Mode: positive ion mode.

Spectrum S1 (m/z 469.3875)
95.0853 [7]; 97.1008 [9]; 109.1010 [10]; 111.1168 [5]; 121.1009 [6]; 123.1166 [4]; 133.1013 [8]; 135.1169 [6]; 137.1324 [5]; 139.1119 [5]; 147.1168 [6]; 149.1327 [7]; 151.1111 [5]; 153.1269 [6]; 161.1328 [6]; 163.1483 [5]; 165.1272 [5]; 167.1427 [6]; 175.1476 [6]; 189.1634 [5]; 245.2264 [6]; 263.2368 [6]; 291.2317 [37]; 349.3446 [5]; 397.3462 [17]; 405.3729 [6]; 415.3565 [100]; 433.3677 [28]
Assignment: Ion C28H53O5+, likely [M+H]+ of C28H52O5; structure open. Retention 411 s.
Fragment ions: 95.0853 = C7H11+; 97.1008 = C7H13+; 109.1010 = C8H13+; 111.1168 = C8H15+; 121.1009 = C9H13+; 123.1166 = C9H15+; 133.1013 = C10H13+; 135.1169 = C10H15+; 137.1324 = C10H17+; 139.1119 = C9H15O+; 147.1168 = C11H15+; 149.1327 = C11H17+; 151.1111 = C10H15O+; 153.1269 = C10H17O+; 161.1328 = C12H17+; 163.1483 = C12H19+; 165.1272 = C11H17O+; 167.1427 = C11H19O+; 175.1476 = C13H19+; 189.1634 = C14H21+; 245.2264 = C18H29+; 263.2368 = C18H31O+; 397.3462 = C28H45O+ (loss of H8O4); 405.3729 = C27H49O2+ (loss of CH2O2 + H2O); 415.3565 = C28H47O2+ (loss of 3 H2O); 433.3677 = C28H49O3+ (loss of 2 H2O)

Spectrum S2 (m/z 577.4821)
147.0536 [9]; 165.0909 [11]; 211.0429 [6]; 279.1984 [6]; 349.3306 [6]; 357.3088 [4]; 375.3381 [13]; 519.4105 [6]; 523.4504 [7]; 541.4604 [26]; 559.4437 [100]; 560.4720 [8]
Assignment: Best ion formula, uncertain: C36H65O5+. This scan alone may not settle the call. Much of the strong signal is not assigned to this ion. Retention 450 s.

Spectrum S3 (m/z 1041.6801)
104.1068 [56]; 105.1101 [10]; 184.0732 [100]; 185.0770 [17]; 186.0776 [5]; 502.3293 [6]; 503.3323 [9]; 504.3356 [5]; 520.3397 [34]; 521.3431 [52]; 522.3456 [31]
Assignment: Best ion formula, uncertain: C52H101N2O14P2+. What was isolated is the M+2 isotope of that ion. Retention 416 s.

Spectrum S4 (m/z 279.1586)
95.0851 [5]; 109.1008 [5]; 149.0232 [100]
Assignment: [M+H]+ of C16H22O4; a weak lead is Dibutyl phthalate, CCCCOC(=O)c1ccccc1C(=O)OCCCC or something close to it. Likely class: Benzene and substituted derivatives. Retention 440 s.
Candidates for C16H22O4 [M+H]+, with the chance of each: 0.52 Dibutyl phthalate, CCCCOC(=O)c1ccccc1C(=O)OCCCC; 0.07 Diisobutyl phthalate, CC(C)COC(=O)c1ccccc1C(=O)OCC(C)C; 0.05 MEHP, CCCCC(CC)COC(=O)c1ccccc1C(=O)O; 0.36 none of these
Fragment ions: 95.0851 = C7H11+; 109.1008 = C8H13+; 149.0232 = C8H5O3+

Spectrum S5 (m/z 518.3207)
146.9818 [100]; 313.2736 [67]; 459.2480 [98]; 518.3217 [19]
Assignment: A weak lead: LPC 16:0, C24H50NO7P, [M+Na]+. Retention 444 s.
Fragment ions: 146.9818 = C2H5NaO4P+; 313.2736 = C19H37O3+; 459.2480 = C21H41NaO7P+ (loss of C3H9N); 518.3217 = C24H50NNaO7P+ (precursor)

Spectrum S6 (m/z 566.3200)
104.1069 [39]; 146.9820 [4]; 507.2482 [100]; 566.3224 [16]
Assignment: Likely the lipid LPC 20:4 (C28H50NO7P, [M+Na]+). Retention 404 s.
Fragment ions: 104.1069 = C5H14NO+; 146.9820 = C2H5NaO4P+; 507.2482 = C25H41NaO7P+ (loss of C3H9N); 566.3224 = C28H50NNaO7P+ (precursor)

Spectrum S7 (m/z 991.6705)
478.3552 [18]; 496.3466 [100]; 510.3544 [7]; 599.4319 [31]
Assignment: A weak lead: LPC 16:0, C24H50NO7P, [2M+H]+. Another ion of the same compound would help confirm this. Retention 454 s.
Fragment ions: 510.3544 = C25H53NO7P+; 599.4319 = C29H65N2O6P2+

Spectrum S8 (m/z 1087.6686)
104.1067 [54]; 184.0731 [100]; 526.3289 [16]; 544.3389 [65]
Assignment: Best ion formula, uncertain: C56H101N2O14P2+. Retention 409 s.
Fragment ions: 104.1067 = C5H14NO+; 184.0731 = C5H15NO4P+

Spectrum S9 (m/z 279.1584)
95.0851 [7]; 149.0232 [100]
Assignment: [M+H]+ of C16H22O4; a weak lead is Dibutyl phthalate, CCCCOC(=O)c1ccccc1C(=O)OCCCC or something close to it. Likely class: Benzene and substituted derivatives. Retention 421 s.
Candidates for C16H22O4 [M+H]+, with the chance of each: 0.51 Dibutyl phthalate, CCCCOC(=O)c1ccccc1C(=O)OCCCC; 0.07 Diisobutyl phthalate, CC(C)COC(=O)c1ccccc1C(=O)OCC(C)C; 0.05 MEHP, CCCCC(CC)COC(=O)c1ccccc1C(=O)O; 0.37 none of these
Fragment ions: 95.0851 = C7H11+; 149.0232 = C8H5O3+

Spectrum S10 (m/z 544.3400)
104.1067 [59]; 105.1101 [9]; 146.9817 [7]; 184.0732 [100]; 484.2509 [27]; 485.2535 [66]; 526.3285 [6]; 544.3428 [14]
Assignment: Likely the lipid LPC 20:4 (C28H50NO7P, [M+H]+). Retention 422 s.
Fragment ions: 104.1067 = C5H14NO+; 184.0732 = C5H15NO4P+; 526.3285 = C28H49NO6P+ (loss of H2O); 544.3428 = C28H51NO7P+ (precursor)

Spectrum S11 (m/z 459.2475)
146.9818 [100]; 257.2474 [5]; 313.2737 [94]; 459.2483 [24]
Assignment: [M+Na]+ of C21H41O7P; a weak lead is C=COP(=O)(O)OCC(O)COC(=O)CCCCCCCCCCCCCCC or something close to it. Likely class: Glycerophospholipids. Retention 442 s.
Candidates for C21H41O7P [M+Na]+, with the chance of each: 0.25 C=COP(=O)(O)OCC(O)COC(=O)CCCCCCCCCCCCCCC; 0.10 CCCCCCCCCCCCCCCC(=O)OCC(O)COP1(=O)OCCO1 (in silico); 0.65 none of these
Fragment ions: 146.9818 = C2H5NaO4P+; 257.2474 = C16H33O2+; 313.2737 = C19H37O3+; 459.2483 = C21H41NaO7P+ (precursor)

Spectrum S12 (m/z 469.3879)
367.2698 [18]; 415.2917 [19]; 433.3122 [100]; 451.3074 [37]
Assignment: Best ion formula, uncertain: C28H53O5+. This scan alone may not settle the call. Much of the strong signal is not assigned to this ion. Retention 403 s.

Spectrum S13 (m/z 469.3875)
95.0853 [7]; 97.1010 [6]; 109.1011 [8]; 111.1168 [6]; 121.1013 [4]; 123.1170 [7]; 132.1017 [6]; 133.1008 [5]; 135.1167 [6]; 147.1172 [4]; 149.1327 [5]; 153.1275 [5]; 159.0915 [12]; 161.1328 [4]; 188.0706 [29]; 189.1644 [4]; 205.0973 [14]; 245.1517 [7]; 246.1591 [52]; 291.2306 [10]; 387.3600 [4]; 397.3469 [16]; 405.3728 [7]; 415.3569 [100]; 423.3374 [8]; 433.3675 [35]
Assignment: Best ion formula, uncertain: C28H53O5+. This scan alone may not settle the call. Retention 432 s.
Fragment ions: 95.0853 = C7H11+; 97.1010 = C7H13+; 109.1011 = C8H13+; 111.1168 = C8H15+; 121.1013 = C9H13+; 123.1170 = C9H15+; 133.1008 = C10H13+; 135.1167 = C10H15+; 147.1172 = C11H15+; 149.1327 = C11H17+; 153.1275 = C10H17O+; 161.1328 = C12H17+; 189.1644 = C14H21+; 397.3469 = C28H45O+ (loss of H8O4); 405.3728 = C27H49O2+ (loss of CH2O2 + H2O); 415.3569 = C28H47O2+ (loss of 3 H2O); 433.3675 = C28H49O3+ (loss of 2 H2O)

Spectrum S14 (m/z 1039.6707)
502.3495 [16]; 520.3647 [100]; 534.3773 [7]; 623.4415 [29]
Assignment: Best ion formula, uncertain: C52H101N2O14P2+. This scan alone may not settle the call. Much of the strong signal is not assigned to this ion. Retention 414 s.

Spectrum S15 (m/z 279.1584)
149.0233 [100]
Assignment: [M+H]+ of C16H22O4; a weak lead is Dibutyl phthalate, CCCCOC(=O)c1ccccc1C(=O)OCCCC or something close to it. Likely class: Benzene and substituted derivatives. Retention 411 s.
Candidates for C16H22O4 [M+H]+, with the chance of each: 0.51 Dibutyl phthalate, CCCCOC(=O)c1ccccc1C(=O)OCCCC; 0.07 Diisobutyl phthalate, CC(C)COC(=O)c1ccccc1C(=O)OCC(C)C; 0.05 MEHP, CCCCC(CC)COC(=O)c1ccccc1C(=O)O; 0.37 none of these
Fragment ions: 149.0233 = C8H5O3+

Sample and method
Organism: Homo sapiens
Acquired on: LTQ Velos ETD
Method: LC-MS/MS lipidomics positive mode
Clinical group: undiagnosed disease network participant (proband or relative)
Material: blood plasma
Title: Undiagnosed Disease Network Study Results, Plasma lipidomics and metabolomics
